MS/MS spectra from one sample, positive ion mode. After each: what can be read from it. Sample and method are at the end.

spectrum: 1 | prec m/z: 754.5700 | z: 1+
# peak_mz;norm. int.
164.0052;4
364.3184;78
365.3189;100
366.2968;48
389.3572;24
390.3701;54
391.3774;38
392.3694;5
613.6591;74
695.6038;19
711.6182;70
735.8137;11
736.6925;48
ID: Tentative composition C43H81NO7P+. A better scan would help confirm this. Elutes at 3452 s.

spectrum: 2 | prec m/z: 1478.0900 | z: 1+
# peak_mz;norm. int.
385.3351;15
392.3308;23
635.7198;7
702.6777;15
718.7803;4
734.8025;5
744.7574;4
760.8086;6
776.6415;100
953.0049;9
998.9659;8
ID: Tentative composition C82H156N2NaO14P2+. This ion alone may not settle the call. Some main peaks are unassigned, so the spectrum may be mixed. Elutes at 3457 s.

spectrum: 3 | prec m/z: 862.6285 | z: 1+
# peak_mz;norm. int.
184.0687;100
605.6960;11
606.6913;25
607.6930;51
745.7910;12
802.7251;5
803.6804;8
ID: Tentative composition C50H89NO8P+. Some main peaks are unassigned, so the spectrum may be mixed. Elutes at 3450 s.

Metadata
Source: Homo sapiens
MS platform: LTQ Orbitrap Velos
Material: primary lung fibroblasts
Treatment: mock infection (control)
Method: lipidomics LC-MS/MS, HSST3 column, positive mode
Time: 48 h
Dataset: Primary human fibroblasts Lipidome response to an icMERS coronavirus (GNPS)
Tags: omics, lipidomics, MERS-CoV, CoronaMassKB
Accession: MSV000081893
